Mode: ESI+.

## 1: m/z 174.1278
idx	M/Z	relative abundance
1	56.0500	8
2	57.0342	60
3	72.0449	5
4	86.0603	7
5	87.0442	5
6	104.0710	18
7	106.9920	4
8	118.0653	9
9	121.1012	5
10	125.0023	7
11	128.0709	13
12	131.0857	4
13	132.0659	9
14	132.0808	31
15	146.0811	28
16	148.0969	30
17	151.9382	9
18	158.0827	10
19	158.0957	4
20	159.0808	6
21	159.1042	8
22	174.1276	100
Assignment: Best ion formula, uncertain: C12H16N+. RT = 5.8 min

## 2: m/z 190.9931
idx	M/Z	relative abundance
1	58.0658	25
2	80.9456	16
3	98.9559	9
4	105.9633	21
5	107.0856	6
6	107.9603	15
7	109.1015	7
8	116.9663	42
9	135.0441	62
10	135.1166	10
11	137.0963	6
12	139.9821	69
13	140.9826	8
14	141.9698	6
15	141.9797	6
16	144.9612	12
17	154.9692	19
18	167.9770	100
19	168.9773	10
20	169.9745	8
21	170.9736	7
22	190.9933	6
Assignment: Likely inorganic or metal-containing ion. RT = 5.9 min

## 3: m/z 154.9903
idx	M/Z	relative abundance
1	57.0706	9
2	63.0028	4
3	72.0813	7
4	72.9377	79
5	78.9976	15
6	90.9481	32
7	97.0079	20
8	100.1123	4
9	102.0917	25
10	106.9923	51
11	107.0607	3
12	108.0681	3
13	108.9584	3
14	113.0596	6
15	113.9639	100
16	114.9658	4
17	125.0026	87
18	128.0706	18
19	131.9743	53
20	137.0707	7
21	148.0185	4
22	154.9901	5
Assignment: Reads as iron adduct ion (FeC4H7N2O+). RT = 5.7 min

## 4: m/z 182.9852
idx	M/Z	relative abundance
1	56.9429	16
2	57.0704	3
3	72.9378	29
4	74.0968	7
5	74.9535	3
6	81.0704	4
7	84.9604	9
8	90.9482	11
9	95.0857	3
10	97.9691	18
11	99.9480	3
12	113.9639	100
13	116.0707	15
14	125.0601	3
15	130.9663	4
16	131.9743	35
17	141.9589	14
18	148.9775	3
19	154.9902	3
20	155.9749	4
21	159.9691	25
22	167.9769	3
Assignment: Likely inorganic or metal-containing ion. RT = 5.9 min

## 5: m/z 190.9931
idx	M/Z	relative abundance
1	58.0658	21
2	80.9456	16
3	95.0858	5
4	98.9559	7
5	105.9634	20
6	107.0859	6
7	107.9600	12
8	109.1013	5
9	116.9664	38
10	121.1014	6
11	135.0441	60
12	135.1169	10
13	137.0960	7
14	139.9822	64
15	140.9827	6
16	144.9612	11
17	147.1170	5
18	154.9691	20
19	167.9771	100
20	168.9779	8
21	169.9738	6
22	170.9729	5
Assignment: Likely inorganic or metal-containing ion. RT = 5.7 min

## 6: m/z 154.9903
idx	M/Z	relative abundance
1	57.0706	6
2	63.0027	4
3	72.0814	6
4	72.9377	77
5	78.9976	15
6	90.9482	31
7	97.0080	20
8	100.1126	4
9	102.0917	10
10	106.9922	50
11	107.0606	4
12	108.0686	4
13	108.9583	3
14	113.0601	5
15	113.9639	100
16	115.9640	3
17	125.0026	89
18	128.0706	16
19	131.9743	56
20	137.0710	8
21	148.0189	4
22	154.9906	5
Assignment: Reads as iron adduct ion (FeC4H7N2O+). RT = 5.8 min

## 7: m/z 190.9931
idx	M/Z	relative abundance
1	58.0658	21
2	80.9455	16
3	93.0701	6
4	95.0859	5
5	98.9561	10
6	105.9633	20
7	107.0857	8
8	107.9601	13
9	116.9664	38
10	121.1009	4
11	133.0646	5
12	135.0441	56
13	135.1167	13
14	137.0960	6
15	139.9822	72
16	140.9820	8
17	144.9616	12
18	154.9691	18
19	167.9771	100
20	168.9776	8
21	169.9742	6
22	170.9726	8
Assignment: Likely inorganic or metal-containing ion. RT = 5.8 min

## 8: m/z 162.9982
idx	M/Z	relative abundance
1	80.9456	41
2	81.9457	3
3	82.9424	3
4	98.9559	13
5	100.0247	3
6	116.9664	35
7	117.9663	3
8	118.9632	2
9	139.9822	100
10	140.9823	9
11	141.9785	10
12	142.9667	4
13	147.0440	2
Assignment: Likely inorganic or metal-containing ion. RT = 5.9 min

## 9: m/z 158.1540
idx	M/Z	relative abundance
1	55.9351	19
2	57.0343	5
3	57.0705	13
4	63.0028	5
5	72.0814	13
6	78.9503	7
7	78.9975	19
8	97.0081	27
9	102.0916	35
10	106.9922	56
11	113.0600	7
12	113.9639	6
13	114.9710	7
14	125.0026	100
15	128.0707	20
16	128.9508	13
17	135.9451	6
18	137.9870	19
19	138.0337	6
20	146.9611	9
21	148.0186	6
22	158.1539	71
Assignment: Best ion formula, uncertain: C9H20NO+. Some main peaks are unassigned, so the spectrum may be mixed. RT = 5.7 min

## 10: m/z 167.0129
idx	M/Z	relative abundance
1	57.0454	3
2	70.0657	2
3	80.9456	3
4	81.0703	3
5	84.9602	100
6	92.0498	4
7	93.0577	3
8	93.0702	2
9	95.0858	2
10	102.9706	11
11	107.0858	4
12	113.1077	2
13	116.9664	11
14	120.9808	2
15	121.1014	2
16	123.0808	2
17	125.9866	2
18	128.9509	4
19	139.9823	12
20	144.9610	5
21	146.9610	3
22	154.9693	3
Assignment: Likely inorganic or metal-containing ion. RT = 5.8 min

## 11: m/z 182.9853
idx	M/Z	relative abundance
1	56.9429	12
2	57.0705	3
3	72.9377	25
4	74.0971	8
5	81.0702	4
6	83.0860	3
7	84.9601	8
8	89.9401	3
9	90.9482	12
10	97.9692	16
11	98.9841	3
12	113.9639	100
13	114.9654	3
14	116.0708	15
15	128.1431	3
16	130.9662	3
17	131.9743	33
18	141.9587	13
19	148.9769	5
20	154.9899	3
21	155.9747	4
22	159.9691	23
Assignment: Likely inorganic or metal-containing ion. RT = 5.8 min

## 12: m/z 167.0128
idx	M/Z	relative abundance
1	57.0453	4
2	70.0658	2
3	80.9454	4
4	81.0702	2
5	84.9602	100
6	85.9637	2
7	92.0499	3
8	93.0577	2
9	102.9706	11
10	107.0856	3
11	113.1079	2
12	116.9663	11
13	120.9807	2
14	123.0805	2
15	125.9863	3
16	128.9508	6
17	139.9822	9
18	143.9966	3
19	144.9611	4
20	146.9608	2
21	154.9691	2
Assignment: Likely inorganic or metal-containing ion. RT = 5.9 min

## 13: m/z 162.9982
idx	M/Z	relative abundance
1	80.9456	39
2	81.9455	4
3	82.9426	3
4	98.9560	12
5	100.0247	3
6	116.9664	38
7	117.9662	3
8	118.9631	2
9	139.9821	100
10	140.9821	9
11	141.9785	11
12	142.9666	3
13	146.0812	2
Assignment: Likely inorganic or metal-containing ion. RT = 5.8 min

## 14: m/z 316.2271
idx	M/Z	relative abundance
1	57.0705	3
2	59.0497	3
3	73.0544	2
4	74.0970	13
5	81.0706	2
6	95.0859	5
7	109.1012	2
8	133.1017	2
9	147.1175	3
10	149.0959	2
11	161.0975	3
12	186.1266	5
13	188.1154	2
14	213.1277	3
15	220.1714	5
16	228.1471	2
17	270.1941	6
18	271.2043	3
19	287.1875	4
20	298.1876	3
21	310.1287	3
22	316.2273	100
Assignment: Best ion formula, uncertain: C20H30NO2+. RT = 5.9 min

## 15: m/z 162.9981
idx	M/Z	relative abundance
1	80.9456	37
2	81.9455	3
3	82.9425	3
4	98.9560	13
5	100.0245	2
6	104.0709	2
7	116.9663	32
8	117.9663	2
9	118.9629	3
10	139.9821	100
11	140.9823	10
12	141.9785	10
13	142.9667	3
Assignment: Likely inorganic or metal-containing ion. RT = 5.7 min

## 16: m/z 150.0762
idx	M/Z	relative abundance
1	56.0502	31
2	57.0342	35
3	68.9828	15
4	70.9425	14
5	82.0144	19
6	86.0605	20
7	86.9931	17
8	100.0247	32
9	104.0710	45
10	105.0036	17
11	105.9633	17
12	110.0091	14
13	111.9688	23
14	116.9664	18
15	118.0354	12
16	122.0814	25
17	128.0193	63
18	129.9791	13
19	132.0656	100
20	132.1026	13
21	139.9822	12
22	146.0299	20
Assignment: Ion C5H12NO4+, likely [M+H]+ of C5H11NO4; structure open. Some main peaks are unassigned, so the spectrum may be mixed. RT = 5.8 min

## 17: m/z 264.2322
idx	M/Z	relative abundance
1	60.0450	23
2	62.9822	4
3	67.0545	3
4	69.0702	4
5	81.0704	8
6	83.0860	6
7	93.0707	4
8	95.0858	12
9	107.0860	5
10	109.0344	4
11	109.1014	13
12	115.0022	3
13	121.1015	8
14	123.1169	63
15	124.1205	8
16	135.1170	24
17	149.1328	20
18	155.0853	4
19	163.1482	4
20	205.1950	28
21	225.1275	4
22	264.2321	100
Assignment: Ion C17H30NO+, likely [M+H]+ of C17H29NO; structure open. Class: Prenol lipids. RT = 5.7 min.
Chance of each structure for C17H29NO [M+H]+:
CC(=O)NC12CCCC(C)(CCC3C1CC3(C)C)C2 6%
CC(=O)NC1CC(C)(C)C2CCC3(C)CCCC12C3 4%
other 90%
Peaks:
264.2321 C17H30NO+ precursor
205.1950 C15H25+ loss of C2H5NO
163.1482 C12H19+ loss of C5H11NO
149.1328 C11H17+ loss of C6H13NO
135.1170 C10H15+ loss of C7H15NO
123.1169 C9H15+ loss of C8H15NO
109.1014 C8H13+ loss of C9H17NO
107.0860 C8H11+ loss of C9H19NO
95.0858 C7H11+ loss of C10H19NO
93.0707 C7H9+ loss of C10H21NO
83.0860 C6H11+ loss of C11H19NO
81.0704 C6H9+ loss of C11H21NO
69.0702 C5H9+ loss of C12H21NO
67.0545 C5H7+ loss of C12H23NO
60.0450 C2H6NO+

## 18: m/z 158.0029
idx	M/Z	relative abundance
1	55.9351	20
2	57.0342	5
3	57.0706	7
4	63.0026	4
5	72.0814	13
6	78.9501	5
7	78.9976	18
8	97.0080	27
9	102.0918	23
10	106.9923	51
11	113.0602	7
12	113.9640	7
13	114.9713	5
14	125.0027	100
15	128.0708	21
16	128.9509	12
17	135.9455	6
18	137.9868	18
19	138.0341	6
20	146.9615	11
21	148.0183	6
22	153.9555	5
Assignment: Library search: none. No formula scored well. RT = 5.8 min

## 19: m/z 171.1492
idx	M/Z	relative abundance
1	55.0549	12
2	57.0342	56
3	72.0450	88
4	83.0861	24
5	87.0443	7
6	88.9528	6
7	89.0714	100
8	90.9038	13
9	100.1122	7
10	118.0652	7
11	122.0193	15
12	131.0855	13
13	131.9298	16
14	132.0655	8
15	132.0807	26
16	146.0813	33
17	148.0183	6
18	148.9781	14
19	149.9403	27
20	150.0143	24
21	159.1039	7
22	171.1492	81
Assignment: Ion C9H19N2O+, likely [M+H]+ of C9H18N2O; structure open. RT = 5.8 min.
Peaks:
171.1492 C9H19N2O+ precursor
100.1122 C6H14N+ loss of C3H5NO
89.0714 C3H9N2O+ loss of C6H10
83.0861 C6H11+ loss of C3H8N2O
72.0450 C3H6NO+ loss of C6H13N
57.0342 C3H5O+ loss of C6H14N2
55.0549 C4H7+ loss of C5H12N2O

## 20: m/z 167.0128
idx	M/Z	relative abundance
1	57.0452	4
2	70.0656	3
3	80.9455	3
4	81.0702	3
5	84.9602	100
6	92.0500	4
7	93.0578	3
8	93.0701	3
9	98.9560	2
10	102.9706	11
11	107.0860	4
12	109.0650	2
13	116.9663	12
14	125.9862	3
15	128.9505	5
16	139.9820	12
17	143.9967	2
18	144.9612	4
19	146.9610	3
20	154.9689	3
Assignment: Likely inorganic or metal-containing ion. This scan alone may not settle the call. RT = 5.7 min

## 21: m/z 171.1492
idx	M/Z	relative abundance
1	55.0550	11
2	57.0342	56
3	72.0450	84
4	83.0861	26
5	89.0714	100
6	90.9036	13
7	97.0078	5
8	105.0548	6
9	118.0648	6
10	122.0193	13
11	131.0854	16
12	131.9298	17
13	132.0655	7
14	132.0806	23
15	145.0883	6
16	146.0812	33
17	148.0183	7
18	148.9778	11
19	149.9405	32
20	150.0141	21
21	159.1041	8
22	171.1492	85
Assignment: Ion C9H19N2O+, likely [M+H]+ of C9H18N2O; structure open. RT = 5.7 min.
Peaks:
171.1492 C9H19N2O+ precursor
89.0714 C3H9N2O+ loss of C6H10
83.0861 C6H11+ loss of C3H8N2O
72.0450 C3H6NO+ loss of C6H13N
57.0342 C3H5O+ loss of C6H14N2
55.0550 C4H7+ loss of C5H12N2O

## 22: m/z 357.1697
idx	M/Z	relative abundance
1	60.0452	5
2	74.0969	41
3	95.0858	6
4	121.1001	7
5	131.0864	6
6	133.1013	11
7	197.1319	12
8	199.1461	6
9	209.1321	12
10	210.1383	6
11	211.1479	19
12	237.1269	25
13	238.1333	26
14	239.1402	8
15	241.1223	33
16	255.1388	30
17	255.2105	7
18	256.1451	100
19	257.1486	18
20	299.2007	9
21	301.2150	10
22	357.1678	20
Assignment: Best ion formula, uncertain: C21H25O5+. Another ion of the same compound would help confirm this. RT = 5.8 min

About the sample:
Source given for the study: environmental samples
Instrument: Q Exactive HF
Preparation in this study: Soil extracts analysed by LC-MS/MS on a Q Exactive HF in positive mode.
Method: positive mode LC-MS/MS, Q Exactive HF
Material: forest soil
Setting: forest
Data set: Tuebingen Forest Soil Meta-Metabolome
